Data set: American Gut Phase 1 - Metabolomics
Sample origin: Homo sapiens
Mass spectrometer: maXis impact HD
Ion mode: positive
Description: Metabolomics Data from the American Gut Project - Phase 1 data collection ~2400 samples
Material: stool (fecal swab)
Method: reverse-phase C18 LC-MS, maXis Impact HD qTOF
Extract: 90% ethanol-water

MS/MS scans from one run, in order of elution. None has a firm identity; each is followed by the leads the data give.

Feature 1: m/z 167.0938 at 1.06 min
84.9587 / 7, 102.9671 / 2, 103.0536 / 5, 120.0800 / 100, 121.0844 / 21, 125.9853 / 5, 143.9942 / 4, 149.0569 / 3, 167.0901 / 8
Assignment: Tentative composition C6H16NO2S+. What was isolated is the M+1 isotope of that ion.

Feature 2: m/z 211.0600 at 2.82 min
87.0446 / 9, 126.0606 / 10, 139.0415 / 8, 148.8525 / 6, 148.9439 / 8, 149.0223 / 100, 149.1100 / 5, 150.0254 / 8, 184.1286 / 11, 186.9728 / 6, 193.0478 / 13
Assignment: C10H11O5+; most likely C10H10O5 as [M+H]+. No structure assigned. This spectrum alone may not be enough to confirm it.
Candidates for C10H10O5 [M+H]+, with the chance of each: 0.13 O=C(O)c1ccccc1C(=O)OCCO; 0.08 4-[(2-hydroxyethoxy)carbonyl]benzoic acid, O=C(O)c1ccc(C(=O)OCCO)cc1; 0.79 none of these

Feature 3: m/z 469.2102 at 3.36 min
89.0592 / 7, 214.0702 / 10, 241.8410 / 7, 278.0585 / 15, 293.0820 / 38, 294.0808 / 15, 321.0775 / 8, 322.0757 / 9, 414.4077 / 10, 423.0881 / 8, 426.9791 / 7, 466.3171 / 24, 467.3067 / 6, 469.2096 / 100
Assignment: Small ions: 89.0592 C4H9O2+. No formula scored well. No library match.

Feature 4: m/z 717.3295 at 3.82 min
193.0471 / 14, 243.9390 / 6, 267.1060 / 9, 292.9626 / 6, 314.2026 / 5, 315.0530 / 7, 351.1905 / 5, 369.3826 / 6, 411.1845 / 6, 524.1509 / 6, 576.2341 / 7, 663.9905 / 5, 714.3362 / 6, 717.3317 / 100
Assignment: Tentative composition C32H54NaO16+. Another ion of the same compound would help confirm this.

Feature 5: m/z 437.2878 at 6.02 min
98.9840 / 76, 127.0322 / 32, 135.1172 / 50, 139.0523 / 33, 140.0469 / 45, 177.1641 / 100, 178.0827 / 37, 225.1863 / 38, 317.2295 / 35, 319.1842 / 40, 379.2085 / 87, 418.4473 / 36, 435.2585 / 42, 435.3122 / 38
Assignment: Small ions: 135.1172 C10H15+. No formula scored well. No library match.

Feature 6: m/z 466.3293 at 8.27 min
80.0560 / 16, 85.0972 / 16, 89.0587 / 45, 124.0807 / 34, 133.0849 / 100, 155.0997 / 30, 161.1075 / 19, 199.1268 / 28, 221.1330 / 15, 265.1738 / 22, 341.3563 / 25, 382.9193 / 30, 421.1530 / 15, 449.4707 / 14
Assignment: Tentative composition C23H49NO6P+.

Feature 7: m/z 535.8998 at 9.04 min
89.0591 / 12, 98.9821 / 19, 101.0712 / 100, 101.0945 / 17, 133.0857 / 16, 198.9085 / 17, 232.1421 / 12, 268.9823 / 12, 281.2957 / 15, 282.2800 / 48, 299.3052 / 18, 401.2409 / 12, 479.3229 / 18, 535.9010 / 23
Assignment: Small ions: 101.0712 C4H9N2O+, 89.0591 C4H9O2+. No formula scored well. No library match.

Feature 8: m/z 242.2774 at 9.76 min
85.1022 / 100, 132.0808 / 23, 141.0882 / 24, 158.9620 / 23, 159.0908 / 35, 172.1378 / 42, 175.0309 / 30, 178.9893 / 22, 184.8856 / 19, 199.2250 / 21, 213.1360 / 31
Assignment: No formula scored well. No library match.
